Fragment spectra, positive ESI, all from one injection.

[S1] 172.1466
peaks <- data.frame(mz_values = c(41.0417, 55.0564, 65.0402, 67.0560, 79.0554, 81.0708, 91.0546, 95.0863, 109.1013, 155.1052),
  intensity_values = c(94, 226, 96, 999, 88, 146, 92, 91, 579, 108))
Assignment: Fragments with one fitting formula: 95.0863 C7H11+, 81.0708 C6H9+. Observed at 2.8 min.

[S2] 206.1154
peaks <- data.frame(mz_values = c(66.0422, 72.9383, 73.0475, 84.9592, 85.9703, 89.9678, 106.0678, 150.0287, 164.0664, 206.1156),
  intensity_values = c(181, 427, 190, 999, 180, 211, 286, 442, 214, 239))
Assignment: Composition C10H17NNaO2+; not identified further. This ion alone may not settle the call. Some main peaks are unassigned, so the spectrum may be mixed. Observed at 3.1 min.

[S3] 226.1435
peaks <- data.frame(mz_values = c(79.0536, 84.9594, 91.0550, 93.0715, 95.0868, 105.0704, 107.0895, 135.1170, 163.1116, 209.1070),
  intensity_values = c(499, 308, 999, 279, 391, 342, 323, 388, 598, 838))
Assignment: Best ion formula, uncertain: C12H20NO3+. This spectrum alone may not be enough to confirm it. Observed at 3.2 min.

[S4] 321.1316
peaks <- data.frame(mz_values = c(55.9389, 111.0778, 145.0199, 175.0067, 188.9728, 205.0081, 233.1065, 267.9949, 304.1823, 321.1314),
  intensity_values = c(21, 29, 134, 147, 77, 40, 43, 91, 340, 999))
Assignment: Composition C15H22NaO6+; not identified further. This ion alone may not settle the call. Observed at 3.5 min.

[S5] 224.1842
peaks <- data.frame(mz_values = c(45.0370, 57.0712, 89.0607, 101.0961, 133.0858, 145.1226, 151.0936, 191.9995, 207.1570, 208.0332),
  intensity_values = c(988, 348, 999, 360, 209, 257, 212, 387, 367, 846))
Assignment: Mass differences fit NH3 to 207.1570. Observed at 3.5 min.

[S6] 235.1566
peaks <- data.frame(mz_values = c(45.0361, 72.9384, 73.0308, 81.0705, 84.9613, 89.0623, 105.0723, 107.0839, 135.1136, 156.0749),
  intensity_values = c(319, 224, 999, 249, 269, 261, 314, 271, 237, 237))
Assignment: No confident match or formula. Observed at 4.1 min.

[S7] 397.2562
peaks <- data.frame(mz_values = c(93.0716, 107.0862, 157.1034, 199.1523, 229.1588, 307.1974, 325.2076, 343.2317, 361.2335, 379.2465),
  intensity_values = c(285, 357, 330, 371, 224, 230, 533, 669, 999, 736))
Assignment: Mass differences fit H2O to 379.2465, 2 H2O to 361.2335. Fragments with one fitting formula: 107.0862 C8H11+. Observed at 4.2 min.

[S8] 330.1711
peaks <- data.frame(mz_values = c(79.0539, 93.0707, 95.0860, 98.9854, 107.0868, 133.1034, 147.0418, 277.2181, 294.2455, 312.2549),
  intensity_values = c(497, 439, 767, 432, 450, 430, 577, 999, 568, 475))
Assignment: Fragments with one fitting formula: 95.0860 C7H11+, 93.0707 C7H9+, 79.0539 C6H7+. Observed at 4.3 min.

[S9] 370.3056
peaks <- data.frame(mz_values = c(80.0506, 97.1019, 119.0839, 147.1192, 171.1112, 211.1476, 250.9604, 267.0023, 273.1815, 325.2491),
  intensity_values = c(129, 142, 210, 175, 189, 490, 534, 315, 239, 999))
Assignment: Mass differences fit C2H7N to 325.2491. Fragments with one fitting formula: 97.1019 C7H13+, 80.0506 C5H6N+. Observed at 4.3 min.

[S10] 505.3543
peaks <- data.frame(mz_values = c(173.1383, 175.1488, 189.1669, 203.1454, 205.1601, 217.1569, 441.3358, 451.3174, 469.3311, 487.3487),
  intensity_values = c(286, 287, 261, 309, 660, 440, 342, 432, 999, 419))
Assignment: Composition C30H49O6+; not identified further. Observed at 4.7 min.

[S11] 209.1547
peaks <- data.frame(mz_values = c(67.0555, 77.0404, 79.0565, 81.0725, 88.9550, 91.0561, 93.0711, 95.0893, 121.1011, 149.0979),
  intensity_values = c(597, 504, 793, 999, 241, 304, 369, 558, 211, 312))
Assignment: Best ion formula, uncertain: C13H21O2+. This ion alone may not settle the call. Some main peaks are unassigned, so the spectrum may be mixed. Observed at 4.8 min.

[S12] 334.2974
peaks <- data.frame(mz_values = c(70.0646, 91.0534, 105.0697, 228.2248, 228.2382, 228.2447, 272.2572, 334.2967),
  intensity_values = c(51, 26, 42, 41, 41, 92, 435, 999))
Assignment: [M+H]+ of C18H39NO4; a weak lead is 2-[2-[decyl-[2-(2-hydroxyethoxy)ethyl]amino]ethoxy]ethanol, CCCCCCCCCCN(CCOCCO)CCOCCO or something close to it. This scan alone may not settle the call. Observed at 4.8 min.
Fragment ions: 334.2967 C18H40NO4+ (precursor) | 272.2572 C16H34NO2+ loss of C2H6O2 | 105.0697 C8H9+ | 91.0534 C7H7+ | 70.0646 C4H8N+
Ranked candidates for C18H39NO4 [M+H]+: 2-[2-[decyl-[2-(2-hydroxyethoxy)ethyl]amino]ethoxy]ethanol, CCCCCCCCCCN(CCOCCO)CCOCCO 61% | not listed 39%

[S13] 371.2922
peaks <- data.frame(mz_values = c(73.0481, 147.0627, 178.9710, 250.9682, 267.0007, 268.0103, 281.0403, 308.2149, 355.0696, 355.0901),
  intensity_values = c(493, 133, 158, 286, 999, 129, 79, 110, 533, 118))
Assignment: Likely siloxane background ion. Observed at 5.0 min.

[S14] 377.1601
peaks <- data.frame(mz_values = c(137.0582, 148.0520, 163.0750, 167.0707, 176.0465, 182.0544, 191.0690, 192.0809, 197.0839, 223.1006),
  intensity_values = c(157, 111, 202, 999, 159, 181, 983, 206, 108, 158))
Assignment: C20H25O7+; most likely C20H24O7 as [M+H]+. No structure assigned. Observed at 5.1 min.
Fragment ions: 191.0690 C11H11O3+ | 176.0465 C10H8O3+• | 167.0707 C9H11O3+ | 163.0750 C10H11O2+ | 148.0520 C9H8O2+•

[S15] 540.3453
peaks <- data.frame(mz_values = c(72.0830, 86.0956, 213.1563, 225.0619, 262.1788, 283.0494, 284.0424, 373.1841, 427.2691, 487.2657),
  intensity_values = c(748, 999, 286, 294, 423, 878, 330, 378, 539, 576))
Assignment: Fragments with one fitting formula: 86.0956 C5H12N+. Possible markers: 86.0956 (leucine or isoleucine immonium). Observed at 5.3 min.

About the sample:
Source given for the study: unidentified soil organisms
Acquired on: TripleTOF 5600
Sample: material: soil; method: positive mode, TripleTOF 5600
Project: Nitrogen deposition soil samples
